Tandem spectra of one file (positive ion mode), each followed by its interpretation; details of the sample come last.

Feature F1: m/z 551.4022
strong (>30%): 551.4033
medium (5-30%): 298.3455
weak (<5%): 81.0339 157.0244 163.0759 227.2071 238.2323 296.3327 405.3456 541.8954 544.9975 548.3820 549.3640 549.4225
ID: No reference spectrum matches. Formula: undetermined. Losses from the precursor: C6H10O4 to 405.3456. Fragments with one fitting formula: 81.0339 C5H5O+. It comes off at 9.9 min.

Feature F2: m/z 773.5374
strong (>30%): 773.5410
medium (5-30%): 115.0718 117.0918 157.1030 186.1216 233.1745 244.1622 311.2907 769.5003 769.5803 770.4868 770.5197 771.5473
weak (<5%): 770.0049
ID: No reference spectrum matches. Formula: undetermined. It comes off at 8.3 min.

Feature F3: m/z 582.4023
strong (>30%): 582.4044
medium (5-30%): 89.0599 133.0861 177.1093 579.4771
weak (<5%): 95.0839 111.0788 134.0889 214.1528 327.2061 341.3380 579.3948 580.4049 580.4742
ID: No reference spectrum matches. Formula: undetermined. Fragments with one fitting formula: 133.0861 C6H13O3+, 89.0599 C4H9O2+. It comes off at 8.3 min.

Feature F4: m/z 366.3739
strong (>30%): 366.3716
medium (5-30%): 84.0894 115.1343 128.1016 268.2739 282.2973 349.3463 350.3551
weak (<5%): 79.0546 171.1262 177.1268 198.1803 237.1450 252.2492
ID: Best ion formula, uncertain: C24H48NO+. A better scan would help confirm this. It comes off at 8.8 min.

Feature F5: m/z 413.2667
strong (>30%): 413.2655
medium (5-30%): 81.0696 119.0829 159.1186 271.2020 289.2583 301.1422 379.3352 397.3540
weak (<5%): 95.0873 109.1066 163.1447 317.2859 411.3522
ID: Fragments: 301.1422 C16H22NaO4+, 81.0696 C6H9+. Best ion formula, uncertain: C24H38NaO4+. It comes off at 8.2 min.

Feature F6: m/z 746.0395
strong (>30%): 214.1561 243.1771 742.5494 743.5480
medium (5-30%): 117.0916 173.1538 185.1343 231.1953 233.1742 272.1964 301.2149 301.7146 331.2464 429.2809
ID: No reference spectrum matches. Formula: undetermined. Fragments with one fitting formula: 173.1538 C10H21O2+, 117.0916 C6H13O2+. It comes off at 9.3 min.

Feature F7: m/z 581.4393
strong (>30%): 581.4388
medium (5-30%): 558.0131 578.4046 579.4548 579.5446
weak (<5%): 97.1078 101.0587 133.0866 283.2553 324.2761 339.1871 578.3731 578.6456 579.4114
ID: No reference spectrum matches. Formula: undetermined. Fragments with one fitting formula: 133.0866 C6H13O3+. It comes off at 9.0 min.

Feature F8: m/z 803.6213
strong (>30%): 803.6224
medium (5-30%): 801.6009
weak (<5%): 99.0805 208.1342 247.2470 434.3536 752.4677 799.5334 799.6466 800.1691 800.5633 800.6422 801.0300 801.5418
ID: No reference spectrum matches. Formula: undetermined. Fragments with one fitting formula: 99.0805 C6H11O+. It comes off at 9.2 min.

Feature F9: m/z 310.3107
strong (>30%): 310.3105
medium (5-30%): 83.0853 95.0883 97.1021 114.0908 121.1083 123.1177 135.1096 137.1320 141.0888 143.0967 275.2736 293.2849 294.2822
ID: Probably FA 20:1 amide, C20H39NO, as [M+H]+. It comes off at 7.7 min.
